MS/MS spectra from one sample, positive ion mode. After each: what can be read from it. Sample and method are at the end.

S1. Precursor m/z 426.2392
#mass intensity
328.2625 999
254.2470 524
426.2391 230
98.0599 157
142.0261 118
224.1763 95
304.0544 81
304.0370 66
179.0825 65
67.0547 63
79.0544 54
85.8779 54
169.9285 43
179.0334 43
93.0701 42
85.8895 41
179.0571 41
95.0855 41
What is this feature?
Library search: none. Candidate ion formulas, none certain: C22H37NO5P+ (71% of fragment height). Assuming C22H37NO5P+: assigned ions: 328.2625 C22H34NO+, 254.2470 C16H32NO+, 179.0825 C7H16O3P+, 142.0261 C2H9NO4P+, 98.0599 C5H8NO+, 95.0855 C7H11+, 93.0701 C7H9+, 79.0544 C6H7+, 67.0547 C5H7+. Losses from the precursor: H3PO4 to 328.2625. Observed at 809 s.

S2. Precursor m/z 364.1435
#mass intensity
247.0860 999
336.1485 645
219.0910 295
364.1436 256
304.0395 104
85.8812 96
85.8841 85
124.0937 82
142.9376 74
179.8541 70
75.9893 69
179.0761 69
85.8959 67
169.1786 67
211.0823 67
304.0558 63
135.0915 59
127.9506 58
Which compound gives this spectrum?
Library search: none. Candidate ion formulas, none certain: C24H18N3O+ (39% of fragment height). Losses from the precursor: CO to 336.1485. Small ions: 135.0915 C8H11N2+. Observed at 783 s.

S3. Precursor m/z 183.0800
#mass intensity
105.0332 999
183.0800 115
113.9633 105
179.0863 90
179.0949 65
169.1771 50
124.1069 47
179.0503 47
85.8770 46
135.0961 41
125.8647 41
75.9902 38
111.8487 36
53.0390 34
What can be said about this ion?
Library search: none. Candidate ion formulas, none certain: C13H11O+ (32% of fragment height). Losses from the precursor: C6H6 to 105.0332. Observed at 791 s.

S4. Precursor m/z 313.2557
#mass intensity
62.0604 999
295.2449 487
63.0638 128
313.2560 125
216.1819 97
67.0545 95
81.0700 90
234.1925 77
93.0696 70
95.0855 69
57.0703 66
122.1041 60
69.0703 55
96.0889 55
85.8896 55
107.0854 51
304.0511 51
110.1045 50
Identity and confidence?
Tentatively the lipid NAE 16:2;O (C18H33NO3, [M+H]+). What was isolated is the M+1 isotope of that ion. Observed at 808 s.

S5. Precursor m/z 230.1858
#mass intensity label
100.0755 999 C5H10NO+
62.0604 857 C2H8NO+
230.1858 444 C11H24N3O2+ precursor
57.0703 110 C4H9+
95.0855 88 C7H11+
71.0858 84 C5H11+
212.2371 82
213.1842 71
114.0912 70 C6H12NO+
91.9254 61
120.0059 53
94.1030 51
136.1343 50
Annotation?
Best ion formula, uncertain: C11H24N3O2+. Observed at 782 s.

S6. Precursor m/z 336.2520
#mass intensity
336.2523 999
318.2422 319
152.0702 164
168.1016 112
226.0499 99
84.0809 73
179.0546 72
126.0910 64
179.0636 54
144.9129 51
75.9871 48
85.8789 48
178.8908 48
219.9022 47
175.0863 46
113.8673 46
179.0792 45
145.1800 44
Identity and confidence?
The ion is C20H34NO3+. Observed at 806 s.

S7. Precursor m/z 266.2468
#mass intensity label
266.2469 999 C17H32NO+ precursor
62.0604 322 C2H8NO+
223.0556 80
205.1579 77
121.1008 71 C9H13+
163.1477 48 C12H19+
93.0698 48 C7H9+
98.0599 47 C5H8NO+
223.0686 38
187.1476 35
81.0699 32 C6H9+
107.0853 32 C8H11+
67.0545 29 C5H7+
254.9679 27
79.0544 26 C6H7+
69.0700 25 C5H9+
68.9254 25
169.1672 24
What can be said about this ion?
Tentatively the lipid NAE 15:1 (C17H33NO2, [M+H-H2O]+). Observed at 802 s.

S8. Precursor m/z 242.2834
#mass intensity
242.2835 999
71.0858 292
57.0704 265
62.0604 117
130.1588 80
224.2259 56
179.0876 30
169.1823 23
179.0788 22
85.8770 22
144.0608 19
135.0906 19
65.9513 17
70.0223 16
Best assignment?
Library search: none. No confident formula. Small ions: 130.1588 C8H20N+, 71.0858 C5H11+. Observed at 809 s.

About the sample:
Run type: pooled QC
Method: positive ionization, MS/MS, C18 HPLC-HRMS
Data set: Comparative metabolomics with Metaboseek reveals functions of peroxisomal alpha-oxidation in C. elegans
